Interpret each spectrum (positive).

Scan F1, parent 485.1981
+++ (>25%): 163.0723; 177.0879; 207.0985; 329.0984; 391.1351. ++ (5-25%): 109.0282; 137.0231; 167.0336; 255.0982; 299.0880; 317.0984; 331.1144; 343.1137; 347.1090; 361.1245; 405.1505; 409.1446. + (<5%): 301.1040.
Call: Small ions: 109.0282 C6H5O2+. Retention 243 s.

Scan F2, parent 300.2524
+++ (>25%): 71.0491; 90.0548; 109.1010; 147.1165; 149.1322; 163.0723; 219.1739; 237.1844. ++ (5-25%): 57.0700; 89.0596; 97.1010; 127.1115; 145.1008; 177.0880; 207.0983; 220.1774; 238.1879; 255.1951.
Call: Ranked ion formulas (unconfirmed): C17H34NO3+ 0.71. If right, neutral C17H33NO3, [M+H]+. Assuming C17H34NO3+: assigned ions: 255.1951 C15H27O3+, 237.1844 C15H25O2+, 219.1739 C15H23O+, 149.1322 C11H17+, 147.1165 C11H15+, 145.1008 C11H13+, 127.1115 C8H15O+, 109.1010 C8H13+, 97.1010 C7H13+, 90.0548 C3H8NO2+, 71.0491 C4H7O+, 57.0700 C4H9+. Neutral losses: C2H7N to 255.1951. Retention 244 s.

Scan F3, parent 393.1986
+++ (>25%): 393.1984 [precursor]. ++ (5-25%): 220.0939 [C10H15NNaO3+ (C8H15NO3 lost)]; 309.1412 [C13H22N2NaO5+ (C5H8O lost)]. + (<5%): 151.0722 [C7H12NaO2+]; 163.0724 [C8H12NaO2+]; 165.0878 [C8H14NaO2+]; 167.0674 [C7H12NaO3+]; 183.0737 [C6H12N2NaO3+]; 207.1351 [C11H20NaO2+ (C7H10N2O4 lost)]; 238.1046 [C10H17NNaO4+ (C8H13NO2 lost)]; 251.1249 [C12H20NaO4+ (C6H10N2O2 lost)]; 267.1308 [C11H20N2NaO4+ (C7H10O2 lost)]; 288.1568 [C15H23NNaO3+ (C3H7NO3 lost)]; 304.1511 [C15H23NNaO4+ (C3H7NO2 lost)]; 310.1447; 322.1613 [C15H25NNaO5+ (C3H5NO lost)]; 337.1361 [C14H22N2NaO6+ (C4H8 lost)]; 375.1867.
Call: C18H30N2NaO6+; most likely C18H30N2O6 as [M+Na]+. No structure assigned. A better scan would help confirm this. (p = 0.74). Retention 244 s.
Structure candidates for C18H30N2O6 [M+Na]+, most likely first: CC(C)OCCOCc1ccc(OCC(O)CN(N=O)C(C)C)cc1O (in silico), p=0.06; CC(C)OCCOCc1ccc(OCC(O)CN(N=O)C(C)C)c(O)c1 (in silico), p=0.03; CC(CO)OCCOCc1ccc(OCC(O)CN(N=O)C(C)C)cc1 (in silico), p=0.03; none of these, p=0.88

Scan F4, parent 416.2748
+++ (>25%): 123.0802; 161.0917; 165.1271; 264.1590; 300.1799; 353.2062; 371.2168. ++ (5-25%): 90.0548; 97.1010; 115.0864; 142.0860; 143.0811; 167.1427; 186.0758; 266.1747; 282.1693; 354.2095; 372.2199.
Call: Ranked ion formulas (unconfirmed): C20H38N3O6+ 0.37. Neutral losses: C2H7N to 371.2168. Small ions: 167.1427 C11H19O+, 165.1271 C11H17O+, 161.0917 C6H13N2O3+, 143.0811 C6H11N2O2+, 142.0860 C7H12NO2+, 123.0802 C8H11O+, 115.0864 C5H11N2O+, 97.1010 C7H13+, 90.0548 C3H8NO2+. Retention 244 s.

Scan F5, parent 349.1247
+++ (>25%): 109.0282 [C6H5O2+]; 151.0723 [C7H12NaO2+ (C9H10O5 lost)]; 165.0880 [C8H14NaO2+ (C8H8O5 lost)]. ++ (5-25%): 126.0547; 137.0231 [C7H5O3+]; 138.0547; 139.0388 [C7H7O3+]; 163.0723 [C8H12NaO2+ (C8H10O5 lost)]; 167.0334 [C8H7O4+ (C8H15NaO3 lost)]; 169.0491 [C8H9O4+ (C8H13NaO3 lost)]; 195.0986 [C9H16NaO3+ (C7H6O4 lost)]; 218.1171; 243.0985 [C13H16NaO3+ (C3H6O4 lost)]; 287.0880 [C14H16NaO5+ (C2H6O2 lost)]; 317.0984 [C15H18NaO6+ (CH4O lost)]; 319.1141 [C15H20NaO6+ (CH2O lost)]; 330.1331; 349.1256 [precursor].
Call: Best ion formula, uncertain: C16H22NaO7+. Another ion of the same compound would help confirm this. (p = 0.55). Retention 245 s.

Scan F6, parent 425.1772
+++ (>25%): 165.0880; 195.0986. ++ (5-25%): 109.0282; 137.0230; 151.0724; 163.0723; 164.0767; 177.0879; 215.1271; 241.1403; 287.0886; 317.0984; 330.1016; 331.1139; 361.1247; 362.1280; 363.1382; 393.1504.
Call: Neutral losses: CH4O to 393.1504. Small ions: 109.0282 C6H5O2+. Retention 246 s.

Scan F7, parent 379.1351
+++ (>25%): 109.0282 [C6H5O2+]; 151.0723 [C7H12NaO2+]; 163.0723 [C8H12NaO2+]; 165.0879 [C8H14NaO2+]; 177.0879 [C9H14NaO2+]; 195.0986 [C9H16NaO3+ (C8H8O5 lost)]; 317.0984 [C15H18NaO6+ (C2H6O2 lost)]; 361.1247 [C17H22NaO7+ (H2O lost)]. ++ (5-25%): 137.0230 [C7H5O3+]; 167.0336 [C8H7O4+]; 169.0491 [C8H9O4+]; 207.0987 [C10H16NaO3+ (C7H8O5 lost)]; 287.0880 [C14H16NaO5+ (C3H8O3 lost)]; 319.1147 [C15H20NaO6+ (C2H4O2 lost)]; 329.0983; 331.1139 [C16H20NaO6+ (CH4O2 lost)]; 349.1248 [C16H22NaO7+ (CH2O lost)]; 379.1343 [precursor].
Call: Best ion formula, uncertain: C17H24NaO8+. Another ion of the same compound would help confirm this. (p = 0.56). Retention 247 s.

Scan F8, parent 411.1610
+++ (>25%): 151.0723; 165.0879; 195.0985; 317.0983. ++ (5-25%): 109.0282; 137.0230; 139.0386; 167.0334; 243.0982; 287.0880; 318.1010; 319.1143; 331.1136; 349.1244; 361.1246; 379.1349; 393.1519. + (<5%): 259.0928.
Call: Ranked ion formulas (unconfirmed): C18H28NaO9+ 0.32. Neutral losses: CH4O to 379.1349. Small ions: 139.0386 C7H7O3+, 109.0282 C6H5O2+. Retention 247 s.

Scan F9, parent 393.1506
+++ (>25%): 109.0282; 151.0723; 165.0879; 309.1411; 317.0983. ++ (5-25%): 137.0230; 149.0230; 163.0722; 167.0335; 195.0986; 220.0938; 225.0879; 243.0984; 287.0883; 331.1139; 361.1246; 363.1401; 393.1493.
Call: Neutral losses: CH2O to 363.1401, CH4O to 361.1246. Small ions: 109.0282 C6H5O2+. Retention 247 s.

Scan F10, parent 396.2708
+++ (>25%): 396.2717 [precursor]. + (<5%): 95.0488 [C6H7O+]; 95.0852 [C7H11+]; 109.1010 [C8H13+]; 121.1010 [C9H13+]; 123.0438 [C7H7O2+]; 151.0733 [C7H12NaO2+]; 165.0881 [C8H14NaO2+]; 177.0886 [C9H14NaO2+]; 179.0696 [C10H11O3+]; 189.1635 [C14H21+]; 197.0806 [C10H13O4+ (C10H26NNaO lost)]; 201.1115 [C10H17O4+ (C10H22NNaO lost)]; 238.1404 [C11H21NNaO3+ (C9H18O2 lost)]; 317.0989; 337.1581; 343.2258; 377.2318.
Call: C20H39NNaO5+; most likely C20H39NO5 as [M+Na]+. No structure assigned. Another ion of the same compound would help confirm this. (p = 0.74). Retention 249 s.

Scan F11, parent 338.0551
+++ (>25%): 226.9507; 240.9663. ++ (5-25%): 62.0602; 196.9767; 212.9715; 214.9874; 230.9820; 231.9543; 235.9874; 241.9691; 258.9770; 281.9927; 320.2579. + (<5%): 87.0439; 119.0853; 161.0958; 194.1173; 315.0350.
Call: Reads as inorganic or metal-containing ion. (p = 0.80). Retention 249 s.

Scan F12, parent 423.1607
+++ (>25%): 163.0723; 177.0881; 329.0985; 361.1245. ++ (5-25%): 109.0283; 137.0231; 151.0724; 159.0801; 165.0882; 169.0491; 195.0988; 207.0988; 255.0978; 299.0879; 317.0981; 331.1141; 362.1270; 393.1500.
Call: Ranked ion formulas (unconfirmed): C19H28NaO9+ 0.11. Small ions: 169.0491 C8H9O4+, 109.0283 C6H5O2+. Retention 249 s.

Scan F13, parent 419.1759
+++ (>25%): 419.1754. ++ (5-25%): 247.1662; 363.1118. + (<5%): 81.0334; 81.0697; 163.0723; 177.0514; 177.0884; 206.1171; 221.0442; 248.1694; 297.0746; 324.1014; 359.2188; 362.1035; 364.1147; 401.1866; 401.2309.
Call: Small ions: 81.0697 C6H9+, 81.0334 C5H5O+. Retention 250 s.

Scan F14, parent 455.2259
+++ (>25%): 349.1835 [C15H26N4NaO4+ (C7H6O lost)]; 455.2252 [precursor]. ++ (5-25%): 163.0723 [C8H12NaO2+]; 313.1626 [C15H22N4NaO2+ (C7H10O3 lost)]; 331.1732 [C15H24N4NaO3+ (C7H8O2 lost)]. + (<5%): 177.0880 [C9H14NaO2+]; 195.0989; 208.0684; 225.1085 [C10H18NaO4+]; 250.1512; 292.1264; 306.1410 [C13H21N3NaO4+ (C9H11NO lost)]; 314.1661; 321.1886 [C14H26N4NaO3+ (C8H6O2 lost)]; 329.0984; 332.1761; 350.1871; 361.1243.
Call: C22H32N4NaO5+; most likely C22H32N4O5 as [M+Na]+. No structure assigned. A better scan would help confirm this. (p = 0.77). Retention 250 s.
Structure candidates for C22H32N4O5 [M+Na]+, most likely first: CC(C)CC1NC(=O)C(C)N(C)C(=O)CNC(=O)C(C(O)c2ccccc2)N(C)C1=O, p=0.37; none of these, p=0.63

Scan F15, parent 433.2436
+++ (>25%): 58.0653 [C3H8N+]; 160.0753 [C10H10NO+]; 169.0603 [C7H9N2O3+]; 199.1436 [C10H19N2O2+]; 214.1181 [C9H16N3O3+]; 238.1544 [C12H20N3O2+ (C10H13NO3 lost)]; 415.2332 [C22H31N4O4+ (H2O lost)]. ++ (5-25%): 115.0864 [C5H11N2O+]; 132.0805 [C9H10N+]; 141.0656 [C6H9N2O2+]; 143.0812 [C6H11N2O2+]; 171.1487 [C9H19N2O+]; 210.1596 [C11H20N3O+]; 217.0968 [C12H13N2O2+]; 302.1493 [C16H20N3O3+ (C6H13NO2 lost)]; 312.1697 [C18H22N3O2+ (C4H11NO3 lost)]; 327.2018 [C15H27N4O4+ (C7H6O lost)]; 378.0496.
Call: Tentatively CC(C)CC1NC(=O)C(C)N(C)C(=O)CNC(=O)C(C(O)c2ccccc2)N(C)C1=O or a related isomer (C22H32N4O5, [M+H]+). (p = 0.66). Retention 250 s.
Structure candidates for C22H32N4O5 [M+H]+, most likely first: CC(C)CC1NC(=O)C(C)N(C)C(=O)CNC(=O)C(C(O)c2ccccc2)N(C)C1=O, p=0.66; none of these, p=0.34

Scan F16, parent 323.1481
+++ (>25%): 81.0697 [C6H9+]; 95.0853 [C7H11+]; 99.0802 [C6H11O+]; 123.0438 [C7H7O2+]; 123.0802 [C8H11O+]; 155.1063 [C9H15O2+ (C8H8O4 lost)]; 167.0335 [C8H7O4+ (C9H16O2 lost)]; 169.0491 [C8H9O4+ (C9H14O2 lost)]; 195.0285 [C9H7O5+ (C8H16O lost)]; 209.1508; 253.1405. ++ (5-25%): 55.0544 [C4H7+]; 71.0491 [C4H7O+]; 97.1010 [C7H13+]; 113.0958 [C7H13O+]; 193.0493 [C10H9O4+ (C7H14O2 lost)]; 238.1045; 291.1222 [C16H19O5+ (CH4O lost)].
Call: [M+H]+ of C17H22O6; probably COC1CCCC(C)OC(=O)Cc2cc(O)cc(O)c2C(=O)C1 or a near isomer. (p = 0.76). Retention 251 s.
Structure candidates for C17H22O6 [M+H]+, most likely first: COC1CCCC(C)OC(=O)Cc2cc(O)cc(O)c2C(=O)C1, p=0.37; COC1CCC(=O)c2c(O)cc(O)cc2CC(=O)OC(C)CC1, p=0.05; 7-methoxyresorcylide, COC1CCCC(C)OC(=O)c2c(O)cc(O)cc2CC(=O)C1, p=0.03; none of these, p=0.55

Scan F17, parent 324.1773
+++ (>25%): 209.1507 [C11H22NaO2+ (C4H5NO3 lost)]; 253.1405 [C12H22NaO4+ (C3H5NO lost)]; 324.1772 [precursor]. ++ (5-25%): 81.0697 [C6H9+]; 95.0853 [C7H11+]; 123.0438 [C7H7O2+]; 123.0801 [C8H11O+]; 155.1062 [C9H15O2+ (C6H12NNaO3 lost)]; 167.0335 [C8H7O4+ (C7H20NNaO lost)]; 167.0674 [C7H12NaO3+ (C8H15NO2 lost)]; 169.0492 [C8H9O4+ (C7H18NNaO lost)]; 195.0285; 210.1540; 238.1045 [C10H17NNaO4+ (C5H10O lost)]; 254.1438. + (<5%): 71.0490 [C4H7O+]; 99.0803 [C6H11O+]; 113.0958.
Call: C15H27NNaO5+; most likely C15H27NO5 as [M+Na]+. No structure assigned. (p = 0.81). Retention 251 s.
Structure candidates for C15H27NO5 [M+Na]+, most likely first: CC(NC(=O)C(C)C1CCC(CC(O)C(C)C)O1)C(=O)O (in silico), p=0.06; CCC(O)C(C)C1CCC(C(C)C(=O)NC(C)C(=O)O)O1 (in silico), p=0.05; none of these, p=0.89

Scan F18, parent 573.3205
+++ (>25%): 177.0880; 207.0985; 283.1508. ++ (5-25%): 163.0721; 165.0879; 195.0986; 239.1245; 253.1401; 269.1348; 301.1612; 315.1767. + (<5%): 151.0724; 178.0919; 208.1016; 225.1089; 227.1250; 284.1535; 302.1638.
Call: Ranked ion formulas (unconfirmed): C31H50NaO6S+ 0.09. Retention 252 s.

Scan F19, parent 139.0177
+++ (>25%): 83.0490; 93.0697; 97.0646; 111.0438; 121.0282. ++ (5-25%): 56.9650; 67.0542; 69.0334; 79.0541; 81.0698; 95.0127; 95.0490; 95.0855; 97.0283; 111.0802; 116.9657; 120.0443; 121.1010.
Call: Likely calcium adduct ion: CaC4H7N2O+. A better scan would help confirm this. (p = 0.77). Retention 253 s.

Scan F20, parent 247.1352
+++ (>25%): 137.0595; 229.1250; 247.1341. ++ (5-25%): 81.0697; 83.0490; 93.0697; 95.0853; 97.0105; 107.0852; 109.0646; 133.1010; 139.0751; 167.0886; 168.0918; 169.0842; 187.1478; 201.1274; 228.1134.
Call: Ranked ion formulas (unconfirmed): C12H23O3S+ 0.69. If right, neutral C12H22O3S, [M+H]+. Assuming C12H23O3S+: peaks explained: 229.1250 C12H21O2S+, 167.0886 C10H15S+, 139.0751 C8H11O2+, 133.1010 C10H13+, 109.0646 C7H9O+, 107.0852 C8H11+, 97.0105 C5H5S+, 95.0853 C7H11+, 93.0697 C7H9+, 83.0490 C5H7O+, 81.0697 C6H9+. Neutral losses: H2O to 229.1250. Retention 254 s.

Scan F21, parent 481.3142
+++ (>25%): 285.1842; 303.1947 [C19H27O3+ (C8H18O4 lost)]; 463.3038 [C27H43O6+ (H2O lost)]. ++ (5-25%): 81.0334 [C5H5O+]; 85.0647 [C5H9O+]; 113.0593 [C6H9O2+]; 155.0335 [C7H7O4+]; 171.1160 [C13H15+]; 191.1060 [C12H15O2+]; 231.1369 [C15H19O2+]; 267.1741; 273.1849 [C18H25O2+]; 286.1887; 304.1977; 321.2057 [C19H29O4+ (C8H16O3 lost)]; 405.2628 [C24H37O5+ (C3H8O2 lost)]; 445.2943 [C27H41O5+ (2 H2O lost)]; 481.3127 [precursor].
Call: C27H45O7+; most likely C27H44O7 as [M+H]+. No structure assigned. Class: Steroids and steroid derivatives. (p = 0.89). Retention 254 s.

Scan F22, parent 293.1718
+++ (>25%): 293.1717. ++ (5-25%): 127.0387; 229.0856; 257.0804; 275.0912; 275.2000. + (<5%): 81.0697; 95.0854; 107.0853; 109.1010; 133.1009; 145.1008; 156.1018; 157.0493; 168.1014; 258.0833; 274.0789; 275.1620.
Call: C15H26NaO4+; most likely C15H26O4 as [M+Na]+. No structure assigned. Retention 254 s.

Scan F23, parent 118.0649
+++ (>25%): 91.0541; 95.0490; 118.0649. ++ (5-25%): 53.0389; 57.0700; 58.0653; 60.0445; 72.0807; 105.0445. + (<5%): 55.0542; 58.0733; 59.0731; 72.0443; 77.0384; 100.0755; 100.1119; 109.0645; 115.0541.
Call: Ion formula C8H8N+; adduct and structure open. A better scan would help confirm this. Retention 254 s.

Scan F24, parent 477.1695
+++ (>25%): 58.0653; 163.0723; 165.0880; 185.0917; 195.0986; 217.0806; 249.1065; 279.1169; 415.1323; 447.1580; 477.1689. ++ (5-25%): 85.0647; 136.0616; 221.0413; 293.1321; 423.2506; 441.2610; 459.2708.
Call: Neutral losses: CH2O to 447.1580. Small ions: 136.0616 C5H6N5+, 85.0647 C5H9O+, 58.0653 C3H8N+. Retention 258 s.

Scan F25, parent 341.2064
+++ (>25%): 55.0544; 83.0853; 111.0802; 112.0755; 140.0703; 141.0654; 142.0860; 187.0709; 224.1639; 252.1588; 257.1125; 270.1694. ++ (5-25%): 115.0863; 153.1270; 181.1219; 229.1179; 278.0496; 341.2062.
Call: Best ion formula, uncertain: C20H30NaO3+. Possibly formed in the source. Some main peaks are unassigned, so the spectrum may be mixed. Retention 258 s.

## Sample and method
Species: Alternaria
Acquired on: Q Exactive
Sample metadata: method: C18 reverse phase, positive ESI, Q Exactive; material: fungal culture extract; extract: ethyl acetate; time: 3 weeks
Title: Chemical and Genetic Fungal Diversity
Keywords: LCMS, ALTERNARIA
